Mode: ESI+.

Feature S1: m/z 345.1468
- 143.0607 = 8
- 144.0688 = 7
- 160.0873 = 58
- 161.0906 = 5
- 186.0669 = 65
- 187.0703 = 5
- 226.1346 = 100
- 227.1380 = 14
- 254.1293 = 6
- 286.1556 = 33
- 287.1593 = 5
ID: Fragments: 186.0669 C10H8N3O+, 160.0873 C9H10N3+, 143.0607 C9H7N2+. C19H17N6O+; most likely C19H16N6O as [M+H]+. No structure assigned. Elutes at 468 s.

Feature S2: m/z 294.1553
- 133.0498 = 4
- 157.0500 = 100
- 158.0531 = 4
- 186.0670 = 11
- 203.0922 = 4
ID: [M+NH4]+ of C12H20O7, probably Triethyl citrate, CCOC(=O)CC(O)(CC(=O)OCC)C(=O)OCC. Class: Carboxylic acids and derivatives. Estimated probability 0.78. Elutes at 475 s.
Structure candidates for C12H20O7 [M+NH4]+, most likely first: Triethyl citrate, CCOC(=O)CC(O)(CC(=O)OCC)C(=O)OCC (0.78); none of these (0.22)

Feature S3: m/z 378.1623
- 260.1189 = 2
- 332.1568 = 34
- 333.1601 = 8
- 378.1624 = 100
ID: Peaks explained: 332.1568 C21H19FN3+, 260.1189 C17H14N3+. Best ion formula, uncertain: C22H21FN3O2+. Estimated probability 0.60. Elutes at 478 s.

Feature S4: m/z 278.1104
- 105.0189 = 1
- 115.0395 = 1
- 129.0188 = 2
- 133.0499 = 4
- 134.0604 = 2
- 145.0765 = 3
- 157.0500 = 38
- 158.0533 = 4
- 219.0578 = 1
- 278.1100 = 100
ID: Small ions: 157.0500 C7H9O4+, 133.0499 C5H9O4+, 129.0188 C5H5O4+. Elutes at 485 s.

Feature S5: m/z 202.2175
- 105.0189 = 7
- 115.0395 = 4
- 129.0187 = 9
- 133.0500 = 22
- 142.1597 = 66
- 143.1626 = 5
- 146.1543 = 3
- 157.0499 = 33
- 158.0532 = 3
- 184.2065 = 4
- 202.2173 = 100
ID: Assigned ions: 184.2065 C12H26N+, 146.1543 C8H20NO+, 142.1597 C9H20N+. C12H28NO+; most likely C12H27NO as [M+H]+. No structure assigned. Elutes at 487 s.

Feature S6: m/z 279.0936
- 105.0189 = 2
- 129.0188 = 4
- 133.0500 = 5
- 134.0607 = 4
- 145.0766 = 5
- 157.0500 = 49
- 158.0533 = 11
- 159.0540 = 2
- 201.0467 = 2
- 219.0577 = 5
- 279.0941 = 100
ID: Best ion formula, uncertain: C18H16OP+. Elutes at 493 s.

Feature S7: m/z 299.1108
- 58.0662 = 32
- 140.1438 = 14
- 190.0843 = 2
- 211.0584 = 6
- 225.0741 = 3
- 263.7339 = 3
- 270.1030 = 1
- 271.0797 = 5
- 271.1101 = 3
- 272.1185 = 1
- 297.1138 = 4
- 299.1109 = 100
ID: Composition C12H20NaO7+; not identified further. A better scan would help confirm this. Elutes at 502 s.

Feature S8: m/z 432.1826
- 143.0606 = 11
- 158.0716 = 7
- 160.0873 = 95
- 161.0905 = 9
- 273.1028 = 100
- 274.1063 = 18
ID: Tentative formulas, best first: C19H26N7O3S+ (score 0.14, explains 91%). Small ions: 160.0873 C9H10N3+, 158.0716 C9H8N3+, 143.0606 C9H7N2+. Elutes at 505 s.

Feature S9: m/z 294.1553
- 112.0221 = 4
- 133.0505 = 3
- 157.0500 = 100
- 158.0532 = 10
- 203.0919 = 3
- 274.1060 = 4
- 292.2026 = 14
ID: [M+NH4]+ of C12H20O7, probably Triethyl citrate, CCOC(=O)CC(O)(CC(=O)OCC)C(=O)OCC. Class: Carboxylic acids and derivatives. Estimated probability 0.83. Elutes at 505 s.
Structure candidates for C12H20O7 [M+NH4]+, most likely first: Triethyl citrate, CCOC(=O)CC(O)(CC(=O)OCC)C(=O)OCC (0.83); none of these (0.17)

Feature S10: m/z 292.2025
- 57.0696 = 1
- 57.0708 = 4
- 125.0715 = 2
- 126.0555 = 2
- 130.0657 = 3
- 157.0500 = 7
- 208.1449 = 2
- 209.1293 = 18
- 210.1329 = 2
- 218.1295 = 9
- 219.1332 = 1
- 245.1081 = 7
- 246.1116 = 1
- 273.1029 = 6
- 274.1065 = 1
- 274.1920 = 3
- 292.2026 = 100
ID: Assigned ions: 274.1920 C16H24N3O+, 218.1295 C12H16N3O+, 209.1293 C11H17N2O2+, 57.0708 C4H9+. C16H26N3O2+; most likely C16H25N3O2 as [M+H]+. No structure assigned. Estimated probability 0.87. Elutes at 507 s.
Structure candidates for C16H25N3O2 [M+H]+, most likely first: Cc1cnc(NC(=O)C(C)(C)C)cc1NC(=O)C(C)(C)C (in silico) (0.15); Cc1cc(NC(=O)C(C)(C)C)ncc1NC(=O)C(C)(C)C (0.08); none of these (0.77)

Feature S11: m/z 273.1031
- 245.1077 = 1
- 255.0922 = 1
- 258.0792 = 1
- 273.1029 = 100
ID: Fragments: 255.0922 C18H11N2+, 245.1077 C17H13N2+. C18H13N2O+; most likely C18H12N2O as [M+H]+. No structure assigned. Estimated probability 0.89. Elutes at 515 s.
Structure candidates for C18H12N2O [M+H]+, most likely first: 5,7-dihydroindolo[2,3-b]carbazol-6-ol, Oc1c2[nH]c3ccccc3c2cc2c1[nH]c1ccccc12 (0.24); 11,12-dihydroindolo[2,3-a]carbazol-5-ol, Oc1cc2c3ccccc3[nH]c2c2[nH]c3ccccc3c12 (0.22); O=C1C2=C3Nc4ccccc4C3C=CN2c2ccccc21 (0.14); 3-(quinolin-8-ylmethylidene)-1H-indol-2-one, O=C1Nc2ccccc2C1=Cc1cccc2cccnc12 (0.05); none of these (0.35)

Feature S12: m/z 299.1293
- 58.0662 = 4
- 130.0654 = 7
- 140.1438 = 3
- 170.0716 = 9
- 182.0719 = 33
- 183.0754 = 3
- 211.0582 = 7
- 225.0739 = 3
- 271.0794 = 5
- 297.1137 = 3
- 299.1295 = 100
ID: Main product ions: 182.0719 C11H8N3+, 170.0716 C10H8N3+, 130.0654 C9H8N+. Best ion formula, uncertain: C19H15N4+. Estimated probability 0.58. Elutes at 517 s.

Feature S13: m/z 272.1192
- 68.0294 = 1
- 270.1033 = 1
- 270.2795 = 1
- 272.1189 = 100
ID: Best ion formula, uncertain: C18H14N3+. A better scan would help confirm this. Elutes at 528 s.

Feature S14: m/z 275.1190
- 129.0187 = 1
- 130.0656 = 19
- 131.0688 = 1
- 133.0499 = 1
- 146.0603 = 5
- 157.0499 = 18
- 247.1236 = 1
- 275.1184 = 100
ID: Small ions: 130.0656 C9H8N+. Possible markers: 130.0656 (indole methylene). Elutes at 528 s.

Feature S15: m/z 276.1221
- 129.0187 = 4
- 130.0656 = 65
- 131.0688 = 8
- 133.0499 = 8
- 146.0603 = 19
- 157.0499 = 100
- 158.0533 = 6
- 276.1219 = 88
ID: Main product ions: 157.0499 C7H9O4+, 146.0603 C9H8NO+, 130.0656 C9H8N+. Best ion formula, uncertain: C13H19NNaO4+. Estimated probability 0.63. Elutes at 528 s.

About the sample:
Organism: Homo sapiens
Mass spectrometer: Q Exactive
Run details: time: 0.16 h; treatment: Propionate; material: cultured cells
Dataset: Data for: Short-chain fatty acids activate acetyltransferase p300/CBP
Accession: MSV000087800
